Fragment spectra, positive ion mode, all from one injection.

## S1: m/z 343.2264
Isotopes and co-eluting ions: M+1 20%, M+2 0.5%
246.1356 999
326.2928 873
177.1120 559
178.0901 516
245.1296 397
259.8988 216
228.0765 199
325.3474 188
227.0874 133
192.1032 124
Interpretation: Ion formula C22H31O3+; adduct and structure open. A better scan would help confirm this. Some main peaks are unassigned, so the spectrum may be mixed. Elutes at 84.4 min. Collision energy 35.

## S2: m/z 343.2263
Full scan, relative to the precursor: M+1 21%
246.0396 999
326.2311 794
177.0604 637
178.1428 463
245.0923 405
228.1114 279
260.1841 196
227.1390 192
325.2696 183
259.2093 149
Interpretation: Ion formula C22H31O3+; adduct and structure open. A better scan would help confirm this. Some main peaks are unassigned, so the spectrum may be mixed. Elutes at 84.5 min. Collision energy 35.

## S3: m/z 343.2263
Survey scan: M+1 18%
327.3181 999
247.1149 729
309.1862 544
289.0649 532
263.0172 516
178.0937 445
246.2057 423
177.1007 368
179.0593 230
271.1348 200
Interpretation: Ion formula probably C22H31O3+. Some main peaks are unassigned, so the spectrum may be mixed. Elutes at 84.6 min. Collision energy 35.

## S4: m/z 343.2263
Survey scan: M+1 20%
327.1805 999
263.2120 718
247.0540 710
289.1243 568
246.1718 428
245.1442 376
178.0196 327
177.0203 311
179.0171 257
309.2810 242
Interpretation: Ion formula C22H31O3+; adduct and structure open. A better scan would help confirm this. Some main peaks are unassigned, so the spectrum may be mixed. Elutes at 84.6 min. Collision energy 35.

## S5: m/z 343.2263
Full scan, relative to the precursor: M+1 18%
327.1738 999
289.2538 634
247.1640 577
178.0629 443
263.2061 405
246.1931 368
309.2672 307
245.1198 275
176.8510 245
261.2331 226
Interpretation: Ion formula probably C22H31O3+. A better scan would help confirm this. Some main peaks are unassigned, so the spectrum may be mixed. Elutes at 84.7 min. Collision energy 35.

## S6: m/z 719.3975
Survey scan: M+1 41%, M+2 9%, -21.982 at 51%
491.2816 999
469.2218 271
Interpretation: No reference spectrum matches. Ranked ion formulas (unconfirmed): C37H60NaO12+, score 0.64. The first would be C37H60O12 as [M+Na]+. Under C37H60NaO12+: assigned ions: 491.2816 C22H44NaO10+, 469.2218 C25H34NaO7+. Elutes at 84.7 min. Collision energy 35.

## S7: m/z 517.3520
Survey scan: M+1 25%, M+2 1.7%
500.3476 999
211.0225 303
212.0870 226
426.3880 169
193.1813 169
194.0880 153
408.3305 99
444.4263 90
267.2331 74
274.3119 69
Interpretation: Ion formula probably C31H49O6+. Elutes at 84.8 min. Collision energy 35.

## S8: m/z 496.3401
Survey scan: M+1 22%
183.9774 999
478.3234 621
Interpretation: Ion formula probably C24H51NO7P+. A better scan would help confirm this. Confidence 0.88. Elutes at 84.8 min. Collision energy 35.

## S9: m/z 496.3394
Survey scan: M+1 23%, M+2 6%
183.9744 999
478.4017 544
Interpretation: Ion formula probably C24H51NO7P+. A better scan would help confirm this. Some main peaks are unassigned, so the spectrum may be mixed. Elutes at 84.8 min. Collision energy 35.

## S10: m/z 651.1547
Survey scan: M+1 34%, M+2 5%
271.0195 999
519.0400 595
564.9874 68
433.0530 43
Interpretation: Ion formula C29H31O17+; adduct and structure open. A better scan would help confirm this. Some main peaks are unassigned, so the spectrum may be mixed. Elutes at 84.9 min. Collision energy 35.

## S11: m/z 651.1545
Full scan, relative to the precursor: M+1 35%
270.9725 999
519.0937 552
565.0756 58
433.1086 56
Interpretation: Ion formula C29H31O17+; adduct and structure open. A better scan would help confirm this. Confidence 0.98. Elutes at 84.9 min. Collision energy 35.
Fragment ions: 519.0937 C27H19O11+

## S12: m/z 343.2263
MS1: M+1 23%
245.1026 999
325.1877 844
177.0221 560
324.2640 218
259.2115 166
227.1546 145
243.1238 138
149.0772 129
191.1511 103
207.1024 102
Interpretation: Ion formula probably C22H31O3+. A better scan would help confirm this. Some main peaks are unassigned, so the spectrum may be mixed. Elutes at 85.0 min. Collision energy 35.

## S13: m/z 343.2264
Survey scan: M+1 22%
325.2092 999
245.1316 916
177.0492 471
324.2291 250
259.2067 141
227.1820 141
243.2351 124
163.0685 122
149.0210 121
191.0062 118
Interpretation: Ion formula probably C22H31O3+. Some main peaks are unassigned, so the spectrum may be mixed. Elutes at 85.0 min. Collision energy 35.

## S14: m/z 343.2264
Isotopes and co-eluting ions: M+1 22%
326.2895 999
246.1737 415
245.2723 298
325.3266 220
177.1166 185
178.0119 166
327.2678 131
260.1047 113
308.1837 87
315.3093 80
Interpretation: Ion formula probably C22H31O3+. A better scan would help confirm this. Some main peaks are unassigned, so the spectrum may be mixed. Elutes at 85.0 min. Collision energy 35.

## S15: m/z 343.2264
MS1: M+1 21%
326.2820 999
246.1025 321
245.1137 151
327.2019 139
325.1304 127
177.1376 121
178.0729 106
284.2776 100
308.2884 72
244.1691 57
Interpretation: Ion formula probably C22H31O3+. A better scan would help confirm this. Some main peaks are unassigned, so the spectrum may be mixed. Elutes at 85.0 min. Collision energy 35.

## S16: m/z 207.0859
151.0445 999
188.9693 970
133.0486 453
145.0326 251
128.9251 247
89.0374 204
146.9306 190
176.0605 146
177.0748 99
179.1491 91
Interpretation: Ion formula C8H15O6+; adduct and structure open. A better scan would help confirm this. Some main peaks are unassigned, so the spectrum may be mixed. Elutes at 85.2 min. Collision energy 35.

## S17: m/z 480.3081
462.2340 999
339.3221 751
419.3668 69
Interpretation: Ion formula probably C23H47NO7P+. A better scan would help confirm this. Some main peaks are unassigned, so the spectrum may be mixed. The spectrum may be mixed. Elutes at 85.4 min. Collision energy 35.

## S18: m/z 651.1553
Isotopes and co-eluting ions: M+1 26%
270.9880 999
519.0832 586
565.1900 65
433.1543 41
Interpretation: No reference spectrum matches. Ranked ion formulas (unconfirmed): C37H26F3N2O4S+, score 0.30; C40H25F2N2O3S+, score 0.21. Elutes at 85.4 min. Collision energy 35.

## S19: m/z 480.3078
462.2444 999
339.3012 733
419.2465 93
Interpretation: Ion formula probably C23H47NO7P+. A better scan would help confirm this. Some main peaks are unassigned, so the spectrum may be mixed. The spectrum may be mixed. Elutes at 85.4 min. Collision energy 35.

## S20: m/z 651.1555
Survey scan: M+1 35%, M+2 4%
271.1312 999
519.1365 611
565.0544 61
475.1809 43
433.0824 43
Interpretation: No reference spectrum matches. Ranked ion formulas (unconfirmed): C27H32NaO17+, score 0.09. Elutes at 85.4 min. Collision energy 35.

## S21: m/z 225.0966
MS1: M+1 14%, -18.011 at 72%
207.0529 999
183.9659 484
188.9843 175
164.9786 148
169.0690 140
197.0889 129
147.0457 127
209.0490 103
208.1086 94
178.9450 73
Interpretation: Ion formula probably C8H17O7+. Another ion of the same compound would help confirm this. Some main peaks are unassigned, so the spectrum may be mixed. Elutes at 85.5 min. Collision energy 35.

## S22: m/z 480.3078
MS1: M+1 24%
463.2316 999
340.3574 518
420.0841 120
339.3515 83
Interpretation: Ion formula probably C23H47NO7P+. A better scan would help confirm this. Some main peaks are unassigned, so the spectrum may be mixed. Elutes at 85.5 min. Collision energy 35.

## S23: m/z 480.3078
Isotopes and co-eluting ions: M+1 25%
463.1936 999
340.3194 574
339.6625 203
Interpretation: Ion formula probably C23H47NO7P+. A better scan would help confirm this. Some main peaks are unassigned, so the spectrum may be mixed. Elutes at 85.6 min. Collision energy 35.

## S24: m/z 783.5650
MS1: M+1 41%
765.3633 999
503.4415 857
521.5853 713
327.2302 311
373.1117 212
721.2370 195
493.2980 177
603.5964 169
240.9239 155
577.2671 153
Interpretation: Ion formula probably C43H80N2O8P+. Elutes at 85.8 min. Collision energy 35.

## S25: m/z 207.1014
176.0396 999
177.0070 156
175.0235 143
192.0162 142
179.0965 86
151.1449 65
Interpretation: Ion formula C12H15O3+; adduct and structure open. A better scan would help confirm this. Some main peaks are unassigned, so the spectrum may be mixed. Elutes at 85.9 min. Collision energy 35.

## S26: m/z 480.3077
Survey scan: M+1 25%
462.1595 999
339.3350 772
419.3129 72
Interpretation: Ion formula C23H47NO7P+; adduct and structure open. A better scan would help confirm this. Some main peaks are unassigned, so the spectrum may be mixed. Elutes at 86.0 min. Collision energy 35.

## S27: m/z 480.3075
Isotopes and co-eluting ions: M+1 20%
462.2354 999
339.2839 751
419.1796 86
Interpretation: Ion formula probably C23H47NO7P+. Some main peaks are unassigned, so the spectrum may be mixed. Elutes at 86.0 min. Collision energy 35.

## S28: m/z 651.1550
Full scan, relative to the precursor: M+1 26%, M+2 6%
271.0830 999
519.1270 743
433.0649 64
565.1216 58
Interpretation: Ion formula C29H31O17+; adduct and structure open. A better scan would help confirm this. Elutes at 86.0 min. Collision energy 35.

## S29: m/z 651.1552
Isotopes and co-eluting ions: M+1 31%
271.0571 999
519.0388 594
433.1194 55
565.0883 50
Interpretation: Ion formula C29H31O17+; adduct and structure open. A better scan would help confirm this. Some main peaks are unassigned, so the spectrum may be mixed. Elutes at 86.1 min. Collision energy 35.

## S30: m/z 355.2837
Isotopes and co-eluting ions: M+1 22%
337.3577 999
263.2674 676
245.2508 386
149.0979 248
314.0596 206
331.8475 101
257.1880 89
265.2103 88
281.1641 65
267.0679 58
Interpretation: Ion formula C21H39O4+; adduct and structure open. A better scan would help confirm this. Some main peaks are unassigned, so the spectrum may be mixed. Elutes at 86.2 min. Collision energy 35.

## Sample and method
Listed for the study as a whole: Petroselinum crispum, blank sample
Acquired on: LTQ-FT (Thermo Fisher Scientific)
Sample metadata: organism: Petroselinum crispum; treatment: greenhouse grown, 34S labeled; cultivar: Paramount; tissue: shoot
Dataset: LC-MS analysis of parsley
Accession: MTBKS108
